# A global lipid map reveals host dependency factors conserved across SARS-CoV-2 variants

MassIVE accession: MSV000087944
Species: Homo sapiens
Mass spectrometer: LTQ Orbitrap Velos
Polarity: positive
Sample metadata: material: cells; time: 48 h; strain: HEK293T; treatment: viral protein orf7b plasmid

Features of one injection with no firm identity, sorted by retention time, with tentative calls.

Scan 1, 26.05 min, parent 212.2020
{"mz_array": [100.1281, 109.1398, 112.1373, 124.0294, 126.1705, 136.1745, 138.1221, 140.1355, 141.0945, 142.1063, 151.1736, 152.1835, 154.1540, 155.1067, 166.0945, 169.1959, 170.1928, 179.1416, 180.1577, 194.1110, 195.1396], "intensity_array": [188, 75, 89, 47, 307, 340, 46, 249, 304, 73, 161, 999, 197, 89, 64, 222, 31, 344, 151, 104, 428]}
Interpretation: Ion formula probably C13H26NO+. Much of the strong signal is not assigned to this ion.

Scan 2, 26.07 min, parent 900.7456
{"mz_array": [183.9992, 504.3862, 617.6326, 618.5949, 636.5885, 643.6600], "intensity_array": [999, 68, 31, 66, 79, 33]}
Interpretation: Ion formula probably C52H103NO8P+. This scan alone may not settle the call.

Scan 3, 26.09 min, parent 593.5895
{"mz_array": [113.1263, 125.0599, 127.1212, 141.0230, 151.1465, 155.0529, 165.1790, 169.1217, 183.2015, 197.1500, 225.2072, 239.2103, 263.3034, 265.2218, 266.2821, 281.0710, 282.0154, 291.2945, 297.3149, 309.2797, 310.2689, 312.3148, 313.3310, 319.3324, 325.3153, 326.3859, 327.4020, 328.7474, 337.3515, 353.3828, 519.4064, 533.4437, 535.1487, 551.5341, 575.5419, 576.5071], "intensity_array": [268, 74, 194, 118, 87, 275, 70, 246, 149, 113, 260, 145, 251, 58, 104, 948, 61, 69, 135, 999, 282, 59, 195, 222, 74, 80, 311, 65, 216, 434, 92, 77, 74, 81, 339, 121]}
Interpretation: Ion formula probably C39H77O3+. Another ion of the same compound would help confirm this. Much of the strong signal is not assigned to this ion.

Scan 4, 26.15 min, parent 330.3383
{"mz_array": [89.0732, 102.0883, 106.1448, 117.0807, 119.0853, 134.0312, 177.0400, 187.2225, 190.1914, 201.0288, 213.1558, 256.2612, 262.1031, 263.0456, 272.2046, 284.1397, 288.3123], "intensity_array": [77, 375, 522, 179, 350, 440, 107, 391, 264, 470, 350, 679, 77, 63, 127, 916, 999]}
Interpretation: Ion formula probably C20H44NO2+. Much of the strong signal is not assigned to this ion.

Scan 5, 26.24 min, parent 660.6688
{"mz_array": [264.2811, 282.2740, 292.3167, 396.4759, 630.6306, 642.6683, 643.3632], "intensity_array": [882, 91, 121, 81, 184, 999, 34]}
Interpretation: Ion formula probably C44H86NO2+. This scan alone may not settle the call. Much of the strong signal is not assigned to this ion.

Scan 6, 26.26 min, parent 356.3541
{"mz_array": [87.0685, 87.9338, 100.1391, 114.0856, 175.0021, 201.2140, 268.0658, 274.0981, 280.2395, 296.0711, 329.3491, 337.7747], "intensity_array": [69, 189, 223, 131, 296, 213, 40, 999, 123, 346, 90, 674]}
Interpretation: Ion formula probably C22H46NO2+. Much of the strong signal is not assigned to this ion.

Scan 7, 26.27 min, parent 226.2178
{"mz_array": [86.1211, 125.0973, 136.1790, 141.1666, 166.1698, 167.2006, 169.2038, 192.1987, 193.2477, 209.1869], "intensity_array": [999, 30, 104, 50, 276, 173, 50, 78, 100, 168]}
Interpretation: Ion formula probably C14H28NO+. This scan alone may not settle the call. Much of the strong signal is not assigned to this ion.

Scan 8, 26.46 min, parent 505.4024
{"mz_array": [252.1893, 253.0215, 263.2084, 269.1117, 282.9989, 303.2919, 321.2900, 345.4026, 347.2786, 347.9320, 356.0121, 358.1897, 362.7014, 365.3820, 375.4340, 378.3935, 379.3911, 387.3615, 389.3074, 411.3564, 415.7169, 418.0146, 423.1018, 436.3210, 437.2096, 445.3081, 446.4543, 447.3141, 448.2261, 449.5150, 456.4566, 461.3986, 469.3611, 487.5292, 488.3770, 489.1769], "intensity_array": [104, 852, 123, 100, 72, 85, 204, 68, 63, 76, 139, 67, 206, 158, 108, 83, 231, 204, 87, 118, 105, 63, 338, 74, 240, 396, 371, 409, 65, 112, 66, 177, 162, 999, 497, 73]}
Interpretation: Ion formula probably C30H53N2O4+. Much of the strong signal is not assigned to this ion.
